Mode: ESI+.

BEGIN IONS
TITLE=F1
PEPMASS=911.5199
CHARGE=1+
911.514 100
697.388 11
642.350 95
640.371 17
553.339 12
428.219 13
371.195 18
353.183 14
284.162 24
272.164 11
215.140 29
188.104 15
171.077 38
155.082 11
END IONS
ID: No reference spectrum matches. No confident formula. By mass alone: 171.077 C7H11N2O3+, 155.082 C7H11N2O2+. Observed at 298 s.

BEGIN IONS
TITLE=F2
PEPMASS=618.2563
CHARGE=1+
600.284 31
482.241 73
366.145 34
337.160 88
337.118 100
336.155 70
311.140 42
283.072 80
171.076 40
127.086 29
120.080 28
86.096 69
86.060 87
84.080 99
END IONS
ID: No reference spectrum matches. No confident formula. By mass alone: 171.076 C7H11N2O3+, 120.080 C8H10N+, 86.096 C5H12N+, 86.060 C4H8NO+, 84.080 C5H10N+. Possible markers: 120.080 (phenylalanine immonium), 86.096 (leucine or isoleucine immonium), 84.080 (lysine or pipecolate immonium). Observed at 298 s.

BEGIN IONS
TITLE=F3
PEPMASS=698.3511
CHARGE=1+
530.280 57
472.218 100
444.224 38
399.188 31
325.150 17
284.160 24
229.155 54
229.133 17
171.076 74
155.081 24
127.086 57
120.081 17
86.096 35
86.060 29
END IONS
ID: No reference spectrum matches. Candidate ion formulas, none certain: C33H52N3O13+ 0.16. By mass alone: 171.076 C7H11N2O3+, 155.081 C7H11N2O2+, 127.086 C6H11N2O+, 120.081 C8H10N+, 86.096 C5H12N+, 86.060 C4H8NO+. Possible markers: 120.081 (phenylalanine immonium), 86.096 (leucine or isoleucine immonium). Observed at 297 s.

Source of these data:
Sample origin: Burkholderia
Acquired on: Orbitrap ID-X
Study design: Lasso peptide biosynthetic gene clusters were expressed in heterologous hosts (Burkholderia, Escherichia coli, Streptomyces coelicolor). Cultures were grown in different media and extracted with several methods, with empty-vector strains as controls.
This injection: medium: 2S4G; method: Orbitrap ID-X LC-MS/MS; extract: butanol
Dataset: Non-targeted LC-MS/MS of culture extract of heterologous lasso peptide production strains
